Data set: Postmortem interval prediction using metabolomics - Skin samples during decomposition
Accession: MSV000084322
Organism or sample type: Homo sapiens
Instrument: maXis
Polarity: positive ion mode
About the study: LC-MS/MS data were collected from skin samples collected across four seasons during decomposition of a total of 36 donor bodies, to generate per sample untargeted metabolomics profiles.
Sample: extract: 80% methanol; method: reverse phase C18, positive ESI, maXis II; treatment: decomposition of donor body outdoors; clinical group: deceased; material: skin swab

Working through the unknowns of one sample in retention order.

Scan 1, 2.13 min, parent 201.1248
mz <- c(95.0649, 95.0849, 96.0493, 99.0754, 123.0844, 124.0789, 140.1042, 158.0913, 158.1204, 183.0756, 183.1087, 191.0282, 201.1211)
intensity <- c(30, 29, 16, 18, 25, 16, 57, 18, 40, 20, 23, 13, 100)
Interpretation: Ion formula probably C9H17N2O3+. This scan alone may not settle the call. Much of the strong signal is not assigned to this ion.

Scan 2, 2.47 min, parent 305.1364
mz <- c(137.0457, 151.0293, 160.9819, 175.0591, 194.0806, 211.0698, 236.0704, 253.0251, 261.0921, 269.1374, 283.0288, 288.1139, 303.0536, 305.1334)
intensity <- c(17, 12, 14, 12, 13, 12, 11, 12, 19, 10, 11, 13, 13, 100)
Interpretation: Ion formula probably C15H22NaO5+. Another ion of the same compound would help confirm this.

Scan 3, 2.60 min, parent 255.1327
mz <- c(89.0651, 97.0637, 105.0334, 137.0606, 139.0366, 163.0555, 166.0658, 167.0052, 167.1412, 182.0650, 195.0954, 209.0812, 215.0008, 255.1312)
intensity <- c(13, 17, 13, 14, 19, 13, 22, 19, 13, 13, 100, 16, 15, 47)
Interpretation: No formula scored well. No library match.

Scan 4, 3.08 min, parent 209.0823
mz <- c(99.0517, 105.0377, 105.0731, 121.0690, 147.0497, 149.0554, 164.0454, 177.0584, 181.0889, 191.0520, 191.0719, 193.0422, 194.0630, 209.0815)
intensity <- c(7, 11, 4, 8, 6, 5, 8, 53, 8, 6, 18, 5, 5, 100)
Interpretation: Ion formula probably C11H13O4+.

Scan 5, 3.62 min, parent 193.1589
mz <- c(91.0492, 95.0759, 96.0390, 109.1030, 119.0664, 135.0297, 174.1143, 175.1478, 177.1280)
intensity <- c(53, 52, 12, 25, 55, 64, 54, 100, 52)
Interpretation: Neutral losses: H2O to 175.1478. Low-mass fragments fit 109.1030 C8H13+. No formula scored well. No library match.

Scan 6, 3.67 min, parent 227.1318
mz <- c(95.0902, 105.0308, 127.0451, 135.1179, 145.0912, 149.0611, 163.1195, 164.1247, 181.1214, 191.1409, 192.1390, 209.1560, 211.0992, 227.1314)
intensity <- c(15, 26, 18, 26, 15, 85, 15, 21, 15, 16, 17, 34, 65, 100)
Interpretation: Neutral losses: C5H8O4 to 95.0902. Low-mass fragments fit 135.1179 C10H15+. No formula scored well. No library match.

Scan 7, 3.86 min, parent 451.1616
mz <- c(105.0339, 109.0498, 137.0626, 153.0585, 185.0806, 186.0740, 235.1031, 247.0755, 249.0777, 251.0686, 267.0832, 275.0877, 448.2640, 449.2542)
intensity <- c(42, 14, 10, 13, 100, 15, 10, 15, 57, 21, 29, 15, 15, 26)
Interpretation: Candidate ion formulas, none certain: C23H23N4O6+, score 0.12. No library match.

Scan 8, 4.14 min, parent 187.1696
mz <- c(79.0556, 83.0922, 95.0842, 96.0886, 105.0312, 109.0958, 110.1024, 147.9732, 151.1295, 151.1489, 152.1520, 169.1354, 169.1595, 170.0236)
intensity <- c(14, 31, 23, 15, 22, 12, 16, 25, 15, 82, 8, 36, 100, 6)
assignment <- c("C6H7+ (C5H16O2 lost)", NA, "C7H11+ (C4H12O2 lost)", NA, NA, NA, NA, NA, NA, "C11H19+ (2 H2O lost)", NA, NA, "C11H21O+ (H2O lost)", NA)
Interpretation: Ion C11H23O2+, likely [M+H]+ of C11H22O2; structure open. (p = 0.81).
Chance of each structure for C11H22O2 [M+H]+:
- 3-hydroxy-6-methyldecanal, CCCCC(C)CCC(O)CC=O, p=0.06
- 3-hydroxy-5,7-dimethylnonanal, CCC(C)CC(C)CC(O)CC=O, p=0.04
- something else, p=0.90

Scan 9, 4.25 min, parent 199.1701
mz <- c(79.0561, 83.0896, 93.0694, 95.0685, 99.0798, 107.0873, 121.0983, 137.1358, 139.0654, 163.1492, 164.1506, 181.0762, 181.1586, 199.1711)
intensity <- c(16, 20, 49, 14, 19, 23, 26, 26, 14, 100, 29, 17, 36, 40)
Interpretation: [M+H]+ of C12H22O2; a weak lead is 5-Dodecanolide, CCCCCCCC1CCCC(=O)O1 or something close to it.

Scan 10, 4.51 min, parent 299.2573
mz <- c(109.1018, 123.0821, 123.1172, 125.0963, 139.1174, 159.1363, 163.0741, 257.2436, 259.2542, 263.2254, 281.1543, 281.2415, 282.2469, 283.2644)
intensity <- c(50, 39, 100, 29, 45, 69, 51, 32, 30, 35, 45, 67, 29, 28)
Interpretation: Ion formula probably C18H35O3+. Much of the strong signal is not assigned to this ion.

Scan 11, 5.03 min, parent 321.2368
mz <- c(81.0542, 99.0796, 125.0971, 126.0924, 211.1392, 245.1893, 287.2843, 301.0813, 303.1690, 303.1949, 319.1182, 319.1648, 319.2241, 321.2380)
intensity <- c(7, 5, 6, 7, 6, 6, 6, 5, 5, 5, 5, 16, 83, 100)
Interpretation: Ion formula probably C18H34NaO3+. Another ion of the same compound would help confirm this.

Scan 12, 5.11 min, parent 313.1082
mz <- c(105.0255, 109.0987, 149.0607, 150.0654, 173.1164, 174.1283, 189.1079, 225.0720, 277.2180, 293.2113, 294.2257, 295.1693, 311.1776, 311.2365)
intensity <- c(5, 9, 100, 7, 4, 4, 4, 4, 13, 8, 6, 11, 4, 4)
assignment <- c(NA, NA, "C9H9O2+ (C9H8O3 lost)", NA, NA, NA, NA, NA, NA, NA, NA, NA, NA, NA)
Interpretation: Ion formula C18H17O5+; adduct and structure open. This scan alone may not settle the call. (p = 0.94)

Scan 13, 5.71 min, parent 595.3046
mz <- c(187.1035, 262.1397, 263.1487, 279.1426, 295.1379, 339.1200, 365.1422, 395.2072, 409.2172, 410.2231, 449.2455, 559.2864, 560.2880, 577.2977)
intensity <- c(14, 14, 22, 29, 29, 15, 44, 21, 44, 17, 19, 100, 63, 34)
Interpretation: Neutral losses: H2O to 577.2977, 2 H2O to 559.2864, C6H10O4 to 449.2455. Candidate ion formulas, none certain: C30H47N2O8S+, score 0.14. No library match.

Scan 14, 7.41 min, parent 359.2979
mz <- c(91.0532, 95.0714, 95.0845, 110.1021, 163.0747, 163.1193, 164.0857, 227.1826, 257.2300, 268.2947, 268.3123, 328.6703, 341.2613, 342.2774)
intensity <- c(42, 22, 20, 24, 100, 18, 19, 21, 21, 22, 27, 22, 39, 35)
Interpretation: Ion formula probably C24H39O2+. This scan alone may not settle the call. Much of the strong signal is not assigned to this ion.

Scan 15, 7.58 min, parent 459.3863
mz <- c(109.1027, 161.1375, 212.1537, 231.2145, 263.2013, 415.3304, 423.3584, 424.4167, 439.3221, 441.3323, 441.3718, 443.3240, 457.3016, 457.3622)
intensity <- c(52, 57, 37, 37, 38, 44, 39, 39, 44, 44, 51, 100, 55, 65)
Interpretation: Ion formula probably C30H51O3+. This scan alone may not settle the call. Much of the strong signal is not assigned to this ion.

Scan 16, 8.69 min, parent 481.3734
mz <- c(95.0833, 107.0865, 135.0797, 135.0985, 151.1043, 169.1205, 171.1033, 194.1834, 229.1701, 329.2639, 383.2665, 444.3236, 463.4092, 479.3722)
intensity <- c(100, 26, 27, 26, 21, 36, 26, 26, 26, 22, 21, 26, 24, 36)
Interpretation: Low-mass fragments fit 107.0865 C8H11+. No formula scored well. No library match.

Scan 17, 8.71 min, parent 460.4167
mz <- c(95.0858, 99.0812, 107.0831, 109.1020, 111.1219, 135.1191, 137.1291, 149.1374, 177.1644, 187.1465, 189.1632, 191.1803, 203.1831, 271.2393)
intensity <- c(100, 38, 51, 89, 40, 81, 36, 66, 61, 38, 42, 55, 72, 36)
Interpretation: Ion formula probably C30H54NO2+.

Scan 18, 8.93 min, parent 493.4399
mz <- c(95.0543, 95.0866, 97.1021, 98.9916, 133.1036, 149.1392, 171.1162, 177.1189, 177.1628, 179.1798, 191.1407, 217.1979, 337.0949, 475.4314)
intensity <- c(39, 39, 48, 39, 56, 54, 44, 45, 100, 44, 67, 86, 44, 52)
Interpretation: Neutral losses: H2O to 475.4314. Low-mass fragments fit 149.1392 C5H17N4O+, 97.1021 C7H13+, 95.0866 C7H11+. No formula scored well. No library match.
